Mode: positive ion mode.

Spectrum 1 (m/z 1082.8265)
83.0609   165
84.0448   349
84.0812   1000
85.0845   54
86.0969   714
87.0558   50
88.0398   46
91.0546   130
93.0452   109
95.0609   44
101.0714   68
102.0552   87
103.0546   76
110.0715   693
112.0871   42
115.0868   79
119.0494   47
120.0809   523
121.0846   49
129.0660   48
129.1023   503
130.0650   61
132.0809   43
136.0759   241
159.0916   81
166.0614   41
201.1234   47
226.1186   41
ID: By mass alone: 159.0916 C10H11N2+, 130.0650 C9H8N+, 120.0809 C8H10N+, 115.0868 C5H11N2O+, 110.0715 C5H8N3+, 103.0546 C8H7+, 102.0552 C4H8NO2+, 101.0714 C4H9N2O+, 93.0452 C5H5N2+, 91.0546 C7H7+, 86.0969 C5H12N+, 84.0812 C5H10N+, 84.0448 C4H6NO+, 83.0609 C4H7N2+. Possible markers: 120.0809 (phenylalanine immonium), 110.0715 (histidine immonium), 86.0969 (leucine or isoleucine immonium). No formula scored well. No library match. RT = 361 s

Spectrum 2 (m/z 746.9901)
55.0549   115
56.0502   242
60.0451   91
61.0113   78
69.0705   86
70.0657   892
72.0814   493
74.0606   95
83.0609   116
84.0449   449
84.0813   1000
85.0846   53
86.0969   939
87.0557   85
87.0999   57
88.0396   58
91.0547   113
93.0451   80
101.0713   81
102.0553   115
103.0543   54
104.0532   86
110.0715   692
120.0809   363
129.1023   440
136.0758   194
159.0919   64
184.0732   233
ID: By mass alone: 159.0919 C10H11N2+, 120.0809 C8H10N+, 110.0715 C5H8N3+, 103.0543 C8H7+, 102.0553 C4H8NO2+, 101.0713 C4H9N2O+, 93.0451 C5H5N2+, 91.0547 C7H7+, 88.0396 C3H6NO2+, 87.0557 C3H7N2O+, 86.0969 C5H12N+, 84.0813 C5H10N+, 84.0449 C4H6NO+, 83.0609 C4H7N2+, 74.0606 C3H8NO+, 72.0814 C4H10N+, 70.0657 C4H8N+, 69.0705 C5H9+, 60.0451 C2H6NO+, 56.0502 C3H6N+, 55.0549 C4H7+. Possible markers: 120.0809 (phenylalanine immonium), 110.0715 (histidine immonium), 84.0813 (lysine or pipecolate immonium). No formula scored well. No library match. RT = 354 s

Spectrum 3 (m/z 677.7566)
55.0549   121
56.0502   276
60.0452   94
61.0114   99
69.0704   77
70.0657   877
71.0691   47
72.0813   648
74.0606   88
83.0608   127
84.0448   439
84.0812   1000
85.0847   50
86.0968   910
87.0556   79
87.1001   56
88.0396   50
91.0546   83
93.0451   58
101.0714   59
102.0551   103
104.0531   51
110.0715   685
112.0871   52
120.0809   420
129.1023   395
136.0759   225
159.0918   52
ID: By mass alone: 159.0918 C10H11N2+, 120.0809 C8H10N+, 112.0871 C5H10N3+, 110.0715 C5H8N3+, 102.0551 C4H8NO2+, 101.0714 C4H9N2O+, 93.0451 C5H5N2+, 91.0546 C7H7+, 88.0396 C3H6NO2+, 87.0556 C3H7N2O+, 86.0968 C5H12N+, 84.0812 C5H10N+, 84.0448 C4H6NO+, 83.0608 C4H7N2+, 74.0606 C3H8NO+, 72.0813 C4H10N+, 70.0657 C4H8N+, 69.0704 C5H9+, 60.0452 C2H6NO+, 56.0502 C3H6N+, 55.0549 C4H7+. Possible markers: 120.0809 (phenylalanine immonium), 110.0715 (histidine immonium), 84.0812 (lysine or pipecolate immonium). No formula scored well. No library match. RT = 356 s

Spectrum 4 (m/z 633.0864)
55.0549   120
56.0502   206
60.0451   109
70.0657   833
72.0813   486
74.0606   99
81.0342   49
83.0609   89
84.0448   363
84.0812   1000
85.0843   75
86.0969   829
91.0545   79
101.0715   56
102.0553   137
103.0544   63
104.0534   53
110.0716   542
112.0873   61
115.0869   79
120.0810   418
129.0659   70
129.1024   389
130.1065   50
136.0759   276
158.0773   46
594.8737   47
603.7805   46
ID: By mass alone: 129.0659 C5H9N2O2+, 120.0810 C8H10N+, 115.0869 C5H11N2O+, 103.0544 C8H7+, 102.0553 C4H8NO2+, 101.0715 C4H9N2O+, 91.0545 C7H7+, 86.0969 C5H12N+, 84.0812 C5H10N+, 84.0448 C4H6NO+, 83.0609 C4H7N2+, 74.0606 C3H8NO+, 72.0813 C4H10N+, 70.0657 C4H8N+, 60.0451 C2H6NO+, 56.0502 C3H6N+, 55.0549 C4H7+. Possible markers: 120.0810 (phenylalanine immonium), 86.0969 (leucine or isoleucine immonium), 84.0812 (lysine or pipecolate immonium). No formula scored well. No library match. RT = 357 s

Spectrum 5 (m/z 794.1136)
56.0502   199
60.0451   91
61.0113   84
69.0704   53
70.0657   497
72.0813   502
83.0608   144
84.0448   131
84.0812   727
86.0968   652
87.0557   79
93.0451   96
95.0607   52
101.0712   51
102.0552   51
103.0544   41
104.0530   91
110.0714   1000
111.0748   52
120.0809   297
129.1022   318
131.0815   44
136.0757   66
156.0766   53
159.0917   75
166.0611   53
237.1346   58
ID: By mass alone: 159.0917 C10H11N2+, 156.0766 C6H10N3O2+, 120.0809 C8H10N+, 110.0714 C5H8N3+, 102.0552 C4H8NO2+, 101.0712 C4H9N2O+, 95.0607 C5H7N2+, 93.0451 C5H5N2+, 87.0557 C3H7N2O+, 86.0968 C5H12N+, 84.0812 C5H10N+, 84.0448 C4H6NO+, 83.0608 C4H7N2+, 72.0813 C4H10N+, 70.0657 C4H8N+, 69.0704 C5H9+, 60.0451 C2H6NO+, 56.0502 C3H6N+. Possible markers: 120.0809 (phenylalanine immonium), 110.0714 (histidine immonium), 86.0968 (leucine or isoleucine immonium). No formula scored well. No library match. RT = 355 s

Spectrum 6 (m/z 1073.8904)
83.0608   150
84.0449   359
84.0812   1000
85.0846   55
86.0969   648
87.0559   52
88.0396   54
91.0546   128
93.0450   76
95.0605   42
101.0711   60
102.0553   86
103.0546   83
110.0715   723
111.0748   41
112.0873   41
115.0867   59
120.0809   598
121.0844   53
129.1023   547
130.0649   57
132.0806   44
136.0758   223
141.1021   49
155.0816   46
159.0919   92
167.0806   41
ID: By mass alone: 159.0919 C10H11N2+, 130.0649 C9H8N+, 120.0809 C8H10N+, 115.0867 C5H11N2O+, 110.0715 C5H8N3+, 103.0546 C8H7+, 102.0553 C4H8NO2+, 101.0711 C4H9N2O+, 93.0450 C5H5N2+, 91.0546 C7H7+, 88.0396 C3H6NO2+, 87.0559 C3H7N2O+, 86.0969 C5H12N+, 84.0812 C5H10N+, 84.0449 C4H6NO+, 83.0608 C4H7N2+. Possible markers: 120.0809 (phenylalanine immonium), 110.0715 (histidine immonium), 86.0969 (leucine or isoleucine immonium). No formula scored well. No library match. RT = 358 s

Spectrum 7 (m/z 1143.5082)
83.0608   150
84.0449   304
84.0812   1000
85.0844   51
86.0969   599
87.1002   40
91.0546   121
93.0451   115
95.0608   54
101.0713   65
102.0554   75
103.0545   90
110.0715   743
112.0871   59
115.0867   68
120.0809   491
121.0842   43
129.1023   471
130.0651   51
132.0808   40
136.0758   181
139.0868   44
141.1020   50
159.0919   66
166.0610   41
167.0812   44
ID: By mass alone: 159.0919 C10H11N2+, 130.0651 C9H8N+, 120.0809 C8H10N+, 115.0867 C5H11N2O+, 112.0871 C5H10N3+, 110.0715 C5H8N3+, 103.0545 C8H7+, 102.0554 C4H8NO2+, 101.0713 C4H9N2O+, 95.0608 C5H7N2+, 93.0451 C5H5N2+, 91.0546 C7H7+, 86.0969 C5H12N+, 84.0812 C5H10N+, 84.0449 C4H6NO+, 83.0608 C4H7N2+. Possible markers: 120.0809 (phenylalanine immonium), 110.0715 (histidine immonium), 86.0969 (leucine or isoleucine immonium). No formula scored well. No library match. RT = 360 s

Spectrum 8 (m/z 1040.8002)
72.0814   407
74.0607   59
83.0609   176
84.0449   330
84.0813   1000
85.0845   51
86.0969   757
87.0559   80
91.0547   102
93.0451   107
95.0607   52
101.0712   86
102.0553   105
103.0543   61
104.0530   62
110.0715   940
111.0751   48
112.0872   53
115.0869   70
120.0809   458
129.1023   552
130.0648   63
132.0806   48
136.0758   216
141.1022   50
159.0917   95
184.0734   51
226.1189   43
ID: By mass alone: 159.0917 C10H11N2+, 130.0648 C9H8N+, 120.0809 C8H10N+, 115.0869 C5H11N2O+, 110.0715 C5H8N3+, 103.0543 C8H7+, 102.0553 C4H8NO2+, 101.0712 C4H9N2O+, 95.0607 C5H7N2+, 93.0451 C5H5N2+, 91.0547 C7H7+, 87.0559 C3H7N2O+, 86.0969 C5H12N+, 84.0813 C5H10N+, 84.0449 C4H6NO+, 83.0609 C4H7N2+, 74.0607 C3H8NO+, 72.0814 C4H10N+. Possible markers: 120.0809 (phenylalanine immonium), 110.0715 (histidine immonium), 84.0813 (lysine or pipecolate immonium). No formula scored well. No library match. RT = 353 s

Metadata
Organism or sample type: Golden Syrian hamster
MS platform: Q Exactive Plus
Preparation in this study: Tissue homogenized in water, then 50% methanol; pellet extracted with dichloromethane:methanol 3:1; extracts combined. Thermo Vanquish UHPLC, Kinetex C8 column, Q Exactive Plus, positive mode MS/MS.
Sample: treatment: antibiotics; health: uninfected; method: C8 column, positive mode, Q Exactive Plus; material: spleen
Title: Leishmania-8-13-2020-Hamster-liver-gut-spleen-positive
